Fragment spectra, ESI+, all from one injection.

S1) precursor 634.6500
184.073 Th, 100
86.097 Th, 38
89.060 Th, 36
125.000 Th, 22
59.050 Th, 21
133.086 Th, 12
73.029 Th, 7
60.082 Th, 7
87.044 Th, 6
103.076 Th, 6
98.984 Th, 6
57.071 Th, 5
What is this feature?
Low-mass fragments fit 89.060 C4H9O2+, 87.044 C4H7O2+, 86.097 C5H12N+, 73.029 C3H5O2+, 60.082 C3H10N+, 59.050 C3H7O+, 57.071 C4H9+. Possible markers: 89.060 (polyethylene glycol unit). No formula scored well. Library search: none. Eluted at 514 s.

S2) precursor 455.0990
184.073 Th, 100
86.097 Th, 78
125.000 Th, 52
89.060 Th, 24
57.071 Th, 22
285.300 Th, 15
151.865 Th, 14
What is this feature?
Low-mass fragments fit 89.060 C4H9O2+, 86.097 C5H12N+, 57.071 C4H9+. Possible markers: 89.060 (polyethylene glycol unit). No formula scored well. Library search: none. Eluted at 514 s.

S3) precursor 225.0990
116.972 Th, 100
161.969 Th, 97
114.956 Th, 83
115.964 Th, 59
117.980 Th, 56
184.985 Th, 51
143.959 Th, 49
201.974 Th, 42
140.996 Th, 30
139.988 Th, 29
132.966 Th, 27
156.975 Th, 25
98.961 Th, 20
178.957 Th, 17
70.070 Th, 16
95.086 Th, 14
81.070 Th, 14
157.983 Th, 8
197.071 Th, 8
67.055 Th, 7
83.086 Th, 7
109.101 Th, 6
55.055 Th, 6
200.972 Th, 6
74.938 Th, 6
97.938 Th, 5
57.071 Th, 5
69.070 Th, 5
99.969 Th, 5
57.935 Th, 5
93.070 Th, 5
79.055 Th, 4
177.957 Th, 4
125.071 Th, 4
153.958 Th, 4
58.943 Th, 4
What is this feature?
Reads as inorganic or metal-containing ion. This scan alone may not settle the call. Eluted at 514 s.

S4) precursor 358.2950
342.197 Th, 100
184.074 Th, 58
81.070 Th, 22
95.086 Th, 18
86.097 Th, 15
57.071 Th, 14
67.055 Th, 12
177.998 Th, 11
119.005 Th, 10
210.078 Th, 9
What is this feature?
Low-mass fragments fit 95.086 C7H11+, 86.097 C5H12N+, 81.070 C6H9+, 67.055 C5H7+, 57.071 C4H9+. No formula scored well. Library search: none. Eluted at 514 s.

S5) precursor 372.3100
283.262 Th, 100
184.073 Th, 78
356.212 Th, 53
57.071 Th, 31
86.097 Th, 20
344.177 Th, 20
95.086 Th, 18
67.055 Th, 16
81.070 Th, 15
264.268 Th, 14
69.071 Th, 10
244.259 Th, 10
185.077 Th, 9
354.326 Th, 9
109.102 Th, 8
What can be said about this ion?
Low-mass fragments fit 109.102 C8H13+, 95.086 C7H11+, 86.097 C5H12N+, 81.070 C6H9+, 69.071 C5H9+, 67.055 C5H7+, 57.071 C4H9+. No formula scored well. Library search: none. Eluted at 515 s.

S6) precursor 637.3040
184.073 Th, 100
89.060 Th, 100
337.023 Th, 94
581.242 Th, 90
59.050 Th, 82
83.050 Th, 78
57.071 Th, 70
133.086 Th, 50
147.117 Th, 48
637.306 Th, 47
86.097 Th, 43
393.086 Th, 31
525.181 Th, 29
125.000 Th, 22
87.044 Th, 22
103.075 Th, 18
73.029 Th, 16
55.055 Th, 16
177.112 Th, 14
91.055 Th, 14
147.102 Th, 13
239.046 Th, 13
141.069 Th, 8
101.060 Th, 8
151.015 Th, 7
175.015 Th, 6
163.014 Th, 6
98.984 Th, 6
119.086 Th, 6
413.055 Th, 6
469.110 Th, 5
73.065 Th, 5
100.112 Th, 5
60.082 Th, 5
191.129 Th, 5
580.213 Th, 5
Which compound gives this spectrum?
Losses from the precursor: C4H8 to 581.242. Low-mass fragments fit 119.086 C9H11+, 100.112 C6H14N+, 91.055 C7H7+, 89.060 C4H9O2+, 87.044 C4H7O2+, 86.097 C5H12N+, 73.029 C3H5O2+, 60.082 C3H10N+, 59.050 C3H7O+, 57.071 C4H9+, 55.055 C4H7+. Possible markers: 89.060 (polyethylene glycol unit). No formula scored well. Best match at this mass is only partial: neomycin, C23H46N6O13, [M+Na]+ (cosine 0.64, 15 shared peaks). Eluted at 515 s.

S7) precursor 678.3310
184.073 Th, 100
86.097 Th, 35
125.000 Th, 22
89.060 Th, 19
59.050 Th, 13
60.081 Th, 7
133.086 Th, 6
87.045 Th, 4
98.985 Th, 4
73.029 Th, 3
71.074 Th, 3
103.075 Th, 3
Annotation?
Low-mass fragments fit 89.060 C4H9O2+, 86.097 C5H12N+, 60.081 C3H10N+, 59.050 C3H7O+. Possible markers: 89.060 (polyethylene glycol unit). No formula scored well. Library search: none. Eluted at 515 s.

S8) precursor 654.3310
184.073 Th, 100 <C5H15NO4P+>
89.060 Th, 41
86.097 Th, 37
59.050 Th, 26 <C3H7O+>
125.000 Th, 24 <C2H6O4P+>
133.086 Th, 14
83.050 Th, 8 <C5H7O+>
57.071 Th, 7 <C4H9+>
103.076 Th, 7 <C5H11O2+>
637.305 Th, 7 <C33H51O8P2+ loss of NH3>
147.102 Th, 7 <C7H15O3+>
87.044 Th, 7 <C4H7O2+>
101.060 Th, 7 <C5H9O2+>
60.081 Th, 7
73.029 Th, 6 <C3H5O2+>
177.112 Th, 5
181.026 Th, 5 <C5H10O5P+>
71.074 Th, 5
98.984 Th, 5 <H4O4P+>
191.128 Th, 5 <C9H19O4+>
147.117 Th, 5 <C11H15+>
185.077 Th, 4
337.023 Th, 4
55.055 Th, 4
Which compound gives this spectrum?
Best ion formula, uncertain: C33H54NO8P2+. This scan alone may not settle the call. Eluted at 515 s.

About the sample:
Source: Papio
MS platform: Q Exactive
Preparation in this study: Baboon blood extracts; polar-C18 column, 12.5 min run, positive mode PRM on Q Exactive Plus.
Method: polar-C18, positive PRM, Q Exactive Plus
Material: blood
Dataset: Massive UTEP BB Pos PRM 04192019
